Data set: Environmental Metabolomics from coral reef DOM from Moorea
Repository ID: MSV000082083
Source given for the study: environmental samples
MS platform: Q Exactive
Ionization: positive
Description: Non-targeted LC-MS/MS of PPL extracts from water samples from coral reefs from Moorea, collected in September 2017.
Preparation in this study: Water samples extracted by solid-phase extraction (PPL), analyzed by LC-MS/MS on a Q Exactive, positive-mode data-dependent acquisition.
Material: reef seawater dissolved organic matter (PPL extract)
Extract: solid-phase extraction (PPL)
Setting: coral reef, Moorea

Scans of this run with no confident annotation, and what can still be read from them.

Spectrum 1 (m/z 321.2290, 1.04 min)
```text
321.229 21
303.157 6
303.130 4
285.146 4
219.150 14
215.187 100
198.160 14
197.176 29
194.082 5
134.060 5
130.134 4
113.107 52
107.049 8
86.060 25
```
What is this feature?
C17H29N4O2+; most likely C17H28N4O2 as [M+H]+. No structure assigned.
Annotated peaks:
  86.060 C4H8NO+
  107.049 C7H7O+
  113.107 C6H13N2+
  130.134 C6H16N3+ (C11H13NO2 lost)
  134.060 C8H8NO+ (C9H21N3O lost)
  197.176 C10H21N4+ (C7H8O2 lost)
  198.160 C10H20N3O+ (C7H9NO lost)
  215.187 C10H23N4O+ (C7H6O lost)
  219.150 C13H19N2O+ (C4H10N2O lost)
  321.229 C17H29N4O2+ (precursor)

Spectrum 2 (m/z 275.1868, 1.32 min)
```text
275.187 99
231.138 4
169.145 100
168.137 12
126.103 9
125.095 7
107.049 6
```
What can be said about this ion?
Candidate ion formulas, none certain: C15H23N4O+, score 0.68. The first would be C15H22N4O as [M+H]+. Assuming C15H23N4O+: peaks explained: 169.145 C8H17N4+, 126.103 C6H12N3+, 107.049 C7H7O+.

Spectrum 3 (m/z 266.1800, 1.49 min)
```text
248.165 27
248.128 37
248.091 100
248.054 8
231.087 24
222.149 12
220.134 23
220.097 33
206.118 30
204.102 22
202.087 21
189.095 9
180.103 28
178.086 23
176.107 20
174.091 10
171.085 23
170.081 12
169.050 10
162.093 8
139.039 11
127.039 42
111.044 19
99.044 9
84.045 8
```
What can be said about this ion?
Not annotated.

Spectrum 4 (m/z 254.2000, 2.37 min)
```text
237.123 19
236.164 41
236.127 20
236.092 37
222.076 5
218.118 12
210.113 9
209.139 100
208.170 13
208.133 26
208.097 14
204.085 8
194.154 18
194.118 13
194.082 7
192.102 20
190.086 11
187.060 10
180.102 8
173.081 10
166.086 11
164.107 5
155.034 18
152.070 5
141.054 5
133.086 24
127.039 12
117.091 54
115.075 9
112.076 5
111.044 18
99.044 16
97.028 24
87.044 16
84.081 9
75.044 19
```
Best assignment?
Unknown.

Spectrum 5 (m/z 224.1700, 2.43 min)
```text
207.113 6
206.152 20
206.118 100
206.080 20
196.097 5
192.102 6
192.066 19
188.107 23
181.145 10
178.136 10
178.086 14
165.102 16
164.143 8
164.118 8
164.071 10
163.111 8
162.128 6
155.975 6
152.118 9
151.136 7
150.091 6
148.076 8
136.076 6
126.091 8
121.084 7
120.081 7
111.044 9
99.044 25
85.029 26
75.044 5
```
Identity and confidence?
Not annotated.

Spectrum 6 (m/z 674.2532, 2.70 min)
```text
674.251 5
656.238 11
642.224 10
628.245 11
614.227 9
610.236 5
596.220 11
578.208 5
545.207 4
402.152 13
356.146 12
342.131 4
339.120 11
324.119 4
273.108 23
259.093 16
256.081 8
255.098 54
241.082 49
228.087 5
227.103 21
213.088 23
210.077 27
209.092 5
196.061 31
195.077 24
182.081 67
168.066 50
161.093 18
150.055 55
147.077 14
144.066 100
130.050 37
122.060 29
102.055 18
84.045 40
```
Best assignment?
C27H40N5O15+; most likely C27H39N5O15 as [M+H]+. No structure assigned.
Annotated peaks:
  84.045 C4H6NO+
  102.055 C4H8NO2+
  122.060 C7H8NO+
  130.050 C5H8NO3+
  144.066 C6H10NO3+
  147.077 C5H11N2O3+
  150.055 C8H8NO2+
  161.093 C6H13N2O3+
  168.066 C8H10NO3+
  182.081 C9H12NO3+
  195.077 C9H11N2O3+
  196.061 C9H10NO4+
  209.092 C10H13N2O3+
  210.077 C10H12NO4+
  213.088 C9H13N2O4+
  227.103 C10H15N2O4+
  228.087 C10H14NO5+
  241.082 C10H13N2O5+
  255.098 C11H15N2O5+
  259.093 C10H15N2O6+
  273.108 C9H15N5O5+•
  324.119 C14H18N3O6+
  339.120 C15H19N2O7+
  356.146 C15H22N3O7+
  402.152 C16H24N3O9+
  578.208 C24H36NO15+ (C3H4N4 lost)
  596.220 C25H34N5O12+ (C2H6O3 lost)
  610.236 C26H36N5O12+ (CH2O2 + H2O lost)
  674.251 C27H40N5O15+ (precursor)

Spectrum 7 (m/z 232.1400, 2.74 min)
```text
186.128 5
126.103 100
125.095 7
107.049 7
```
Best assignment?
By mass alone: 126.103 C6H12N3+.

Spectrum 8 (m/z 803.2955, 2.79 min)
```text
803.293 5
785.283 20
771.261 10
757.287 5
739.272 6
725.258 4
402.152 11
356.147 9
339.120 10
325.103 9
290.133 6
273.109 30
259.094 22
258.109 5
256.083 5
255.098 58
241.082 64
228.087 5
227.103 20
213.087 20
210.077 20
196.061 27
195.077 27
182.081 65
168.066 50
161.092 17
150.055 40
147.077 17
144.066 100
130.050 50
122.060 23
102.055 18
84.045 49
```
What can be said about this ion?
Tentative composition C32H47N6O18+.
Annotated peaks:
  84.045 C4H6NO+
  102.055 C4H8NO2+
  122.060 C7H8NO+
  130.050 C5H8NO3+
  144.066 C6H10NO3+
  147.077 C5H11N2O3+
  150.055 C8H8NO2+
  161.092 C6H13N2O3+
  168.066 C8H10NO3+
  182.081 C9H12NO3+
  195.077 C9H11N2O3+
  196.061 C9H10NO4+
  210.077 C10H12NO4+
  213.087 C9H13N2O4+
  227.103 C10H15N2O4+
  228.087 C10H14NO5+
  241.082 C10H13N2O5+
  255.098 C11H15N2O5+
  256.083 C12H10N5O2+
  258.109 C10H16N3O5+
  356.147 C15H22N3O7+
  402.152 C16H24N3O9+
  785.283 C32H45N6O17+ (H2O lost)
  803.293 C32H47N6O18+ (precursor)

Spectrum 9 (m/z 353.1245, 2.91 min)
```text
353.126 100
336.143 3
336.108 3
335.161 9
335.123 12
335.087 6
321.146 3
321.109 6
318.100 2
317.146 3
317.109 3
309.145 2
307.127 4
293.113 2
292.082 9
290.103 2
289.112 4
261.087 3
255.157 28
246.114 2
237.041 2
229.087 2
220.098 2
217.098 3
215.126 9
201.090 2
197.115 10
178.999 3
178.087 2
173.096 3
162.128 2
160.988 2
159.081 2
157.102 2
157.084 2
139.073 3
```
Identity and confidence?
Tentative composition C12H26NaO8S+. A better scan would help confirm this.

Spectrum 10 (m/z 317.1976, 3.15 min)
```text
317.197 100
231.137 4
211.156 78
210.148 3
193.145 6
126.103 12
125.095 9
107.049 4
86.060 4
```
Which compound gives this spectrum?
Candidate ion formulas, none certain: C17H25N4O2+, score 0.73. The first would be C17H24N4O2 as [M+H]+. Assuming C17H25N4O2+: assigned ions: 211.156 C10H19N4O+, 193.145 C10H17N4+, 126.103 C6H12N3+, 107.049 C7H7O+, 86.060 C4H8NO+.

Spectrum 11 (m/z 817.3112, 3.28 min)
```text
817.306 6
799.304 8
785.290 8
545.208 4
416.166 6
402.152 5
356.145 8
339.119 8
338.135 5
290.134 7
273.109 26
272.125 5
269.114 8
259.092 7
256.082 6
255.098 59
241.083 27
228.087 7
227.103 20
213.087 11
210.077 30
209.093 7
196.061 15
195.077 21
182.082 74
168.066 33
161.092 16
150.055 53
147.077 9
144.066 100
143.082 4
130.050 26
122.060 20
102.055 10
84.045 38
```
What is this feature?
By mass alone: 168.066 C8H10NO3+, 161.092 C6H13N2O3+, 147.077 C5H11N2O3+, 144.066 C6H10NO3+, 130.050 C5H8NO3+, 122.060 C7H8NO+, 102.055 C4H8NO2+, 84.045 C4H6NO+.

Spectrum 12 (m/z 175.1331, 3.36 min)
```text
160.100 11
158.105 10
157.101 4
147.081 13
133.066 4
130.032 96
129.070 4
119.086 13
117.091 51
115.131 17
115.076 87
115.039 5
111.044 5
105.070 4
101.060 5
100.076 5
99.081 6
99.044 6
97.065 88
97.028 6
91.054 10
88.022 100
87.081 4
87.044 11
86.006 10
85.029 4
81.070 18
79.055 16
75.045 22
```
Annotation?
C9H19O3+; most likely C9H18O3 as [M+H]+. No structure assigned.
Annotated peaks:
  75.045 C3H7O2+ (C6H12O lost)
  79.055 C6H7+ (C3H12O3 lost)
  81.070 C6H9+ (C3H10O3 lost)
  85.029 C4H5O2+ (C5H14O lost)
  87.044 C4H7O2+ (C5H12O lost)
  87.081 C5H11O+ (C4H8O2 lost)
  91.054 C7H7+ (C2H12O3 lost)
  97.065 C6H9O+ (C3H10O2 lost)
  99.081 C6H11O+ (C3H8O2 lost)
  101.060 C5H9O2+ (C4H10O lost)
  105.070 C8H9+ (CH10O3 lost)
  115.076 C6H11O2+ (C3H8O lost)
  117.091 C6H13O2+ (C3H6O lost)

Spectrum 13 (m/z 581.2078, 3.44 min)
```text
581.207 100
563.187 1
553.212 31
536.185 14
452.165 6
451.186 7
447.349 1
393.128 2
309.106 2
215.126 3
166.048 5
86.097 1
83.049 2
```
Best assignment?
C23H34N4NaO12+; most likely C23H34N4O12 as [M+Na]+. No structure assigned. This ion alone may not settle the call.
Annotated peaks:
  83.049 C5H7O+
  86.097 C5H12N+
  166.048 C6H9NNaO3+
  309.106 C12H18N2NaO6+
  393.128 C16H22N2NaO8+ (C7H12N2O4 lost)
  451.186 C22H29NO9+•
  452.165 C18H27N3NaO9+ (C5H7NO3 lost)
  536.185 C22H31N3NaO11+ (CH3NO lost)
  553.212 C22H34N4NaO11+ (CO lost)
  581.207 C23H34N4NaO12+ (precursor)

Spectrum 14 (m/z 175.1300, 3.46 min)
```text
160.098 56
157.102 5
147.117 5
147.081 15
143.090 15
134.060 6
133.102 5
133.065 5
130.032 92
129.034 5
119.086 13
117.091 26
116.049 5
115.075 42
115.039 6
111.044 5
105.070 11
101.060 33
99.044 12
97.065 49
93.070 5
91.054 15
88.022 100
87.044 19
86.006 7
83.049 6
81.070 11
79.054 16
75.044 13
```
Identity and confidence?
By mass alone: 117.091 C6H13O2+, 115.075 C6H11O2+, 101.060 C5H9O2+.

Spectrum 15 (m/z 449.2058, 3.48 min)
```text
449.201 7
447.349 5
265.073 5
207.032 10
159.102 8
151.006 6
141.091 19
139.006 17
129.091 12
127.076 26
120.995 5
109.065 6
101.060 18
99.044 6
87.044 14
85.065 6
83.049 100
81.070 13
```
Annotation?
Tentative composition C17H37O11S+.
Annotated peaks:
  81.070 C6H9+
  83.049 C5H7O+
  85.065 C5H9O+
  87.044 C4H7O2+
  99.044 C5H7O2+
  101.060 C5H9O2+
  109.065 C7H9O+
  120.995 C3H5O3S+
  127.076 C7H11O2+
  129.091 C7H13O2+
  139.006 C3H7O4S+
  141.091 C8H13O2+
  151.006 C4H7O4S+
  159.102 C8H15O3+
  207.032 C7H11O5S+
  449.201 C17H37O11S+ (precursor)
Candidates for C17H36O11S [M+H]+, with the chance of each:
  CC(O)COCC(COCC(C)O)(COCC(C)O)COCC(O)CS(=O)(=O)O (in silico), p=10%
  something else, p=90%
